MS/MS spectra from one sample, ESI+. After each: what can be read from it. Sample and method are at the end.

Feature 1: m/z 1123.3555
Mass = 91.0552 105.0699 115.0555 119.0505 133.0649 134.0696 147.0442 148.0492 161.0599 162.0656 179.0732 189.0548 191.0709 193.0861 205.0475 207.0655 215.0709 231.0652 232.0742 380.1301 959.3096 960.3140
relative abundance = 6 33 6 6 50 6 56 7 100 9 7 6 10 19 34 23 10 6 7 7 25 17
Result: Tentative composition C60H60NaO20+. RT 4.9 min.
Annotated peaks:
231.0652 C13H11O4+
215.0709 C13H11O3+
207.0655 C11H11O4+
205.0475 C9H10NaO4+
193.0861 C11H13O3+
191.0709 C11H11O3+
189.0548 C11H9O3+
161.0599 C10H9O2+
147.0442 C9H7O2+
133.0649 C9H9O+
105.0699 C8H9+
91.0552 C7H7+

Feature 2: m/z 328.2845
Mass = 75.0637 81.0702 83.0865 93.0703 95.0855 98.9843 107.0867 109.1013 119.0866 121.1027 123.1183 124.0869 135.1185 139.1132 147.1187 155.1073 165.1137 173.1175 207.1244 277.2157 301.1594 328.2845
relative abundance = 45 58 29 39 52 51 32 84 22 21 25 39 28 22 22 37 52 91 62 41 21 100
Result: Composition C19H38NO3+; not identified further. A better scan would help confirm this. RT 4.9 min.

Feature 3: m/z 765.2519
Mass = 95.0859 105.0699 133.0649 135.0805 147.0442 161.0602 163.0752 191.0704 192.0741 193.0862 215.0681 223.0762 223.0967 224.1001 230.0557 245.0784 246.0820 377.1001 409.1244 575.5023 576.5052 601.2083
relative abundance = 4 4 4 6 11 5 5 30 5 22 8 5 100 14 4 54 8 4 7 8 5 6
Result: Tentative composition C41H42NaO13+. RT 5.0 min.
Annotated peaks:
601.2083 C34H33O10+
377.1001 C20H18NaO6+
245.0784 C12H14NaO4+
223.0967 C12H15O4+
223.0762 C15H11O2+
215.0681 C11H12NaO3+
193.0862 C11H13O3+
191.0704 C11H11O3+
163.0752 C10H11O2+
161.0602 C10H9O2+
147.0442 C9H7O2+
135.0805 C9H11O+
133.0649 C9H9O+
105.0699 C8H9+
95.0859 C7H11+

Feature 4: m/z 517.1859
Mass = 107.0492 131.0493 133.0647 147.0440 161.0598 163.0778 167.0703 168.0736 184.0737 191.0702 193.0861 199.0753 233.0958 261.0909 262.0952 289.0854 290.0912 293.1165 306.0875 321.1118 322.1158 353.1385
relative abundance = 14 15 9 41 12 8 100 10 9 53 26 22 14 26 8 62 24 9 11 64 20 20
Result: C30H29O8+; most likely C30H28O8 as [M+H]+. No structure assigned. RT 5.0 min.
Annotated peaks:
353.1385 C21H21O5+
321.1118 C20H17O4+
306.0875 C19H14O4+•
293.1165 C19H17O3+
289.0854 C19H13O3+
261.0909 C18H13O2+
233.0958 C17H13O+
199.0753 C13H11O2+
193.0861 C11H13O3+
191.0702 C11H11O3+
167.0703 C9H11O3+
161.0598 C10H9O2+
147.0440 C9H7O2+
133.0647 C9H9O+
131.0493 C9H7O+
107.0492 C7H7O+

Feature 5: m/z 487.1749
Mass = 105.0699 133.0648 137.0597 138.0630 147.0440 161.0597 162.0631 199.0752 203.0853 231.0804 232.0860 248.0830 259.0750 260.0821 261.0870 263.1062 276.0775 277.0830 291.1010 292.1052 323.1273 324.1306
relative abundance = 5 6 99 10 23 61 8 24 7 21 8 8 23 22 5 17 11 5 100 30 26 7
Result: C29H27O7+; most likely C29H26O7 as [M+H]+. No structure assigned. RT 5.0 min.
Annotated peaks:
323.1273 C20H19O4+
291.1010 C19H15O3+
276.0775 C18H12O3+•
263.1062 C18H15O2+
260.0821 C18H12O2+•
259.0750 C18H11O2+
231.0804 C17H11O+
203.0853 C16H11+
199.0752 C13H11O2+
161.0597 C10H9O2+
147.0440 C9H7O2+
137.0597 C8H9O2+
133.0648 C9H9O+
105.0699 C8H9+

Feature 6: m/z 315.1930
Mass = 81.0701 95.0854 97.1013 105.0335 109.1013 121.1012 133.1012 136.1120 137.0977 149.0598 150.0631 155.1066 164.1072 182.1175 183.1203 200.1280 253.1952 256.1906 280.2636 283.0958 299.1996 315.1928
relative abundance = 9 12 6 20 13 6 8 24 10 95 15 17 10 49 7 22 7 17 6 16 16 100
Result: Tentative composition C18H28NaO3+. RT 5.0 min.

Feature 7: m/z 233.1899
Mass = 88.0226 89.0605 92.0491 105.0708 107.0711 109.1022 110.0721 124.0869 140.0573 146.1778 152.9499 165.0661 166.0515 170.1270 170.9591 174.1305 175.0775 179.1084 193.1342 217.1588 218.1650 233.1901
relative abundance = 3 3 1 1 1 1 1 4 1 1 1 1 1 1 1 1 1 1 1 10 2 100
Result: Composition C16H25O+; not identified further. A better scan would help confirm this. RT 5.0 min.

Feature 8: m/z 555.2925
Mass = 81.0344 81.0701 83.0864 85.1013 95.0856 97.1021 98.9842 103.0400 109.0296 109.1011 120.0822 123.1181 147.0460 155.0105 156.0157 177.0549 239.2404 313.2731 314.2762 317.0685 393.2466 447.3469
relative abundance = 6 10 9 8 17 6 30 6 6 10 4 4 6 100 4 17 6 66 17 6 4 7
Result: Tentatively the lipid LPI 16:0 (C25H49O12P, [M+H-H2O]+). RT 5.0 min.
Annotated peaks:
313.2731 C19H37O3+
177.0549 C10H9O3+
155.0105 C3H8O5P+
109.1011 C8H13+
103.0400 C4H7O3+
98.9842 H4O4P+
97.1021 C7H13+
95.0856 C7H11+
85.1013 C6H13+
83.0864 C6H11+
81.0701 C6H9+
81.0344 C5H5O+

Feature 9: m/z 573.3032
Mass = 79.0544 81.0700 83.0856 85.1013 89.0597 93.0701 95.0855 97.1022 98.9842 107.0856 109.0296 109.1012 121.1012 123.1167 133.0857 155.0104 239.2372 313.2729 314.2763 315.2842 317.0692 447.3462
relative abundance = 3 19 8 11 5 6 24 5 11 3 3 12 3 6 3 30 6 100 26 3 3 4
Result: Probably LPI 16:0, C25H49O12P, as [M+H]+. RT 5.0 min.
Annotated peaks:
313.2729 C19H37O3+
239.2372 C16H31O+
155.0104 C3H8O5P+
123.1167 C9H15+
109.1012 C8H13+
98.9842 H4O4P+
97.1022 C7H13+
95.0855 C7H11+
93.0701 C7H9+
89.0597 C4H9O2+
85.1013 C6H13+
83.0856 C6H11+
81.0700 C6H9+

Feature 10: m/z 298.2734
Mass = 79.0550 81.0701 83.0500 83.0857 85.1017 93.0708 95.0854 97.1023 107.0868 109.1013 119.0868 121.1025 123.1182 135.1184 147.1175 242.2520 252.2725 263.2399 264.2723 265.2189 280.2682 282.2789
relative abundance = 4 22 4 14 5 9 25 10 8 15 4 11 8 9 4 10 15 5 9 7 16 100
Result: Composition C18H36NO2+; not identified further. A better scan would help confirm this. RT 5.0 min.

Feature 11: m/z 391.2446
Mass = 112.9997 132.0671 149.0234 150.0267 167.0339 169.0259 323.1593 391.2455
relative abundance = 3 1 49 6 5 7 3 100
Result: Tentative composition C21H36NaO5+. RT 5.1 min.
Annotated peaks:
391.2455 C21H36NaO5+ (precursor)
167.0339 C8H7O4+
149.0234 C8H5O3+

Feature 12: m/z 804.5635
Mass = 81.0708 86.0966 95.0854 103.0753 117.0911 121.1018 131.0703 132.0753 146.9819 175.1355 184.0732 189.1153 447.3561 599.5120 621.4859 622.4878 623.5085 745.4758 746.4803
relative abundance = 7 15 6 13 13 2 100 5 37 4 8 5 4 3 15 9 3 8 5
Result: Fragments with one fitting formula: 131.0703 C6H11O3+, 117.0911 C6H13O2+, 103.0753 C5H11O2+, 95.0854 C7H11+, 86.0966 C5H12N+. No formula scored well. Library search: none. RT 5.1 min.

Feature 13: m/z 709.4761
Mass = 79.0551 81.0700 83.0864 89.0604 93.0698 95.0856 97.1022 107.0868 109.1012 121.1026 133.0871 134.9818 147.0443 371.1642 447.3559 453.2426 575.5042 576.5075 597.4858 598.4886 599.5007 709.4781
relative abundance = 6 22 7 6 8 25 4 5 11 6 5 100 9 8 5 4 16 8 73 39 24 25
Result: [M+Na]+ of C38H71O8P; a weak lead is CCCCCC=CCC=CCCCCCCCCCC(=O)OC(COC(=O)CCCCCCCCCCCCC)COP(=O)(O)OC or something close to it. Class: Glycerophospholipids. RT 5.1 min.
Structure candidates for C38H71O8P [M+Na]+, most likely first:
CCCCCC=CCC=CCCCCCCCC(=O)OC(COC(=O)CCCCCCCCCCCCCCC)COP(=O)(O)OC, p=0.21
CCCC=CCC=CCCCCCCCC(=O)OC(COC(=O)CCCCCCCCCCCCCCCCC)COP(=O)(O)OC, p=0.04
CCCCCC=CCC=CCCCCCCCCCC(=O)OC(COC(=O)CCCCCCCCCCCCC)COP(=O)(O)OC, p=0.03
CCCCCCC=CCC=CCCCCCCCC(=O)OC(COC(=O)CCCCCCCCCCCCCC)COP(=O)(O)OC, p=0.03
none of these, p=0.69
Annotated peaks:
709.4781 C38H71NaO8P+ (precursor)
599.5007 C37H68NaO4+
575.5042 C37H67O4+
147.0443 C9H7O2+
134.9818 CH5NaO4P+
109.1012 C8H13+
97.1022 C7H13+
95.0856 C7H11+
93.0698 C7H9+
83.0864 C6H11+
81.0700 C6H9+
79.0551 C6H7+

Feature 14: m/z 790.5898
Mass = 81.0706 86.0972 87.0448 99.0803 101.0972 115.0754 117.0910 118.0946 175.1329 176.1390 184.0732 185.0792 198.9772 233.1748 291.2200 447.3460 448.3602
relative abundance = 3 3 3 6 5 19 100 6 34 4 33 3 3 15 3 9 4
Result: Fragments with one fitting formula: 117.0910 C6H13O2+, 115.0754 C6H11O2+. No formula scored well. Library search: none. RT 5.1 min.

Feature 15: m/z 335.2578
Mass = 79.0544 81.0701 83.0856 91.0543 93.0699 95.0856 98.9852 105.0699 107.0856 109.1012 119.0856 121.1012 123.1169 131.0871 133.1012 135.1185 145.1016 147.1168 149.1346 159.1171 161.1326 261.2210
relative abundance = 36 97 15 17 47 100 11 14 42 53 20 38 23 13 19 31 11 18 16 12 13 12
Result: Formula candidates: C21H35O3+, score 0.73. If C21H35O3+: assigned ions: 261.2210 C18H29O+, 161.1326 C12H17+, 159.1171 C12H15+, 147.1168 C11H15+, 145.1016 C11H13+, 133.1012 C10H13+, 123.1169 C9H15+, 121.1012 C9H13+, 119.0856 C9H11+, 109.1012 C8H13+, 107.0856 C8H11+, 105.0699 C8H9+, 95.0856 C7H11+, 93.0699 C7H9+, 91.0543 C7H7+, 83.0856 C6H11+, 81.0701 C6H9+, 79.0544 C6H7+. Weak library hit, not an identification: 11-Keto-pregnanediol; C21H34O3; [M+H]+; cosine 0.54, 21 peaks. RT 5.1 min.

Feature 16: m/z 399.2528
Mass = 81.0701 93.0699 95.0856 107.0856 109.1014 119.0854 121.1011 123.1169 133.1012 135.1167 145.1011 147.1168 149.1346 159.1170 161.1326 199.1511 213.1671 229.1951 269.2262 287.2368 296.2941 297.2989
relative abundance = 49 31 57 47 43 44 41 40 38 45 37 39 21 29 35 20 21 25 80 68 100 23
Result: Tentative composition C18H40O7P+. A better scan would help confirm this. RT 5.1 min.

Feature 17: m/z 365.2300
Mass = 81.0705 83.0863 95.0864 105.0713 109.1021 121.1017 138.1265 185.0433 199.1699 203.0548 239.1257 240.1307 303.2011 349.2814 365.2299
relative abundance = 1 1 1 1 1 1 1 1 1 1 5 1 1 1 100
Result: Tentative composition C19H34NaO5+. A better scan would help confirm this. RT 5.1 min.
Structure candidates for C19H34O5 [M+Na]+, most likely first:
methyl 8-[5-[(Z)-oct-2-enyl]-1,2,4-trioxolan-3-yl]octanoate, CCCCCC=CCC1OOC(CCCCCCCC(=O)OC)O1, p=0.13
none of these, p=0.87
Annotated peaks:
365.2299 C19H34NaO5+ (precursor)
239.1257 C11H20NaO4+
199.1699 C12H23O2+
121.1017 C9H13+
109.1021 C8H13+
95.0864 C7H11+
83.0863 C6H11+
81.0705 C6H9+

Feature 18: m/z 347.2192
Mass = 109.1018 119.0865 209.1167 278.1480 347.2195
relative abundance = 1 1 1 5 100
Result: Tentative composition C19H32NaO4+. RT 5.1 min.
Annotated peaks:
347.2195 C19H32NaO4+ (precursor)
209.1167 C12H17O3+
119.0865 C9H11+
109.1018 C8H13+

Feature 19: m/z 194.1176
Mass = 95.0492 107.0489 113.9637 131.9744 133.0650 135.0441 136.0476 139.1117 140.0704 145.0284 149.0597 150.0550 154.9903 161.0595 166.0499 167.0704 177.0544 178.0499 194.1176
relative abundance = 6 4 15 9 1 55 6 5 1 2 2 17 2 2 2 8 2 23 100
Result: C11H16NO2+; most likely C11H15NO2 as [M+H]+. No structure assigned. RT 5.1 min.
Annotated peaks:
194.1176 C11H16NO2+ (precursor)
150.0550 C8H8NO2+ loss of C3H8
149.0597 C9H9O2+ loss of C2H7N
139.1117 C9H15O+ loss of C2HNO
135.0441 C8H7O2+ loss of C3H9N
107.0489 C7H7O+ loss of C4H9NO
95.0492 C6H7O+ loss of C5H9NO

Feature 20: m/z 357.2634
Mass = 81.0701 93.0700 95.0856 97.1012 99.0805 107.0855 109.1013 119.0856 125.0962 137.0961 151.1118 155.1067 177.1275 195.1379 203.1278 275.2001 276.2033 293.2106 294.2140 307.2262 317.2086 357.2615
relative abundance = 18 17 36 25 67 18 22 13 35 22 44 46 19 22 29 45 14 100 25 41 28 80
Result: Formula candidates: C20H37O5+, score 0.61. Top candidate: [M+H]+ of C20H36O5. If C20H37O5+: main product ions: 307.2262 C19H31O3+, 293.2106 C18H29O3+, 275.2001 C18H27O2+, 203.1278 C10H19O4+, 195.1379 C12H19O2+, 177.1275 C12H17O+, 155.1067 C9H15O2+, 151.1118 C10H15O+, 137.0961 C9H13O+, 125.0962 C8H13O+, 119.0856 C9H11+, 109.1013 C8H13+, 107.0855 C8H11+, 99.0805 C6H11O+, 97.1012 C7H13+, 95.0856 C7H11+, 93.0700 C7H9+, 81.0701 C6H9+. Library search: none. RT 5.2 min.

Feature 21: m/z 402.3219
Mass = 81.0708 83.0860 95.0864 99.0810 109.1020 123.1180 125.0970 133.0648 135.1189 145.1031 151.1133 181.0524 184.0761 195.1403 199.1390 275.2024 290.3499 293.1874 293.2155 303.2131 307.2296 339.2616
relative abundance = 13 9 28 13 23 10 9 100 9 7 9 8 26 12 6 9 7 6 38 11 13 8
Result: Tentative composition C22H44NO5+. RT 5.2 min.
Annotated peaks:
133.0648 C9H9O+
125.0970 C8H13O+
109.1020 C8H13+
99.0810 C6H11O+
95.0864 C7H11+
83.0860 C6H11+
81.0708 C6H9+

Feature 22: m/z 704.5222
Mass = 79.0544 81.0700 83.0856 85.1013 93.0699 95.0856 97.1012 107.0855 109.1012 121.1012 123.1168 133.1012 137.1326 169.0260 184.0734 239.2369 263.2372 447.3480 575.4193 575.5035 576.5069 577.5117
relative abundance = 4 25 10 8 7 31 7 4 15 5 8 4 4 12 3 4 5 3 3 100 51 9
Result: [M+NH4]+ of C38H71O8P; a weak lead is CCCCCC=CCC=CCCCCCCCC(=O)OC(COC(=O)CCCCCCCCCCCCCCC)COP(=O)(O)OC or something close to it. Class: Glycerophospholipids. RT 5.2 min.
Structure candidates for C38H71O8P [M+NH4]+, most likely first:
CCCCCC=CCC=CCCCCCCCC(=O)OC(COC(=O)CCCCCCCCCCCCCCC)COP(=O)(O)OC, p=0.54
CCCCCC=CCC=CCCCCCCCC(=O)OCC(COP(=O)(O)OC)OC(=O)CCCCCCCCCCCCCCC (in silico), p=0.04
CCCCCC=CCCCCCCCC(=O)OCC(COP(=O)(O)OC)OC(=O)CCCCCCCC=CCCCCCCCCC, p=0.03
none of these, p=0.39
Annotated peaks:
575.5035 C37H67O4+
263.2372 C18H31O+
239.2369 C16H31O+
169.0260 C4H10O5P+
123.1168 C9H15+
121.1012 C9H13+
109.1012 C8H13+
97.1012 C7H13+
95.0856 C7H11+
93.0699 C7H9+
85.1013 C6H13+
83.0856 C6H11+
81.0700 C6H9+
79.0544 C6H7+

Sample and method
Source: Zea mays with Bacillus subtilis
Mass spectrometer: Q-Exactive
Preparation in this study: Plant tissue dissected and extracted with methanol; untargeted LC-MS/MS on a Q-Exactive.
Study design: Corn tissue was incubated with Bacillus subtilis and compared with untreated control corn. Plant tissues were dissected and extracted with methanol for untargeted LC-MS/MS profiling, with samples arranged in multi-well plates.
Treatment: Bacillus subtilis inoculation
Extract: methanol
Material: corn plant tissue
Title: Corn-Bacillus Interaction V
Keywords: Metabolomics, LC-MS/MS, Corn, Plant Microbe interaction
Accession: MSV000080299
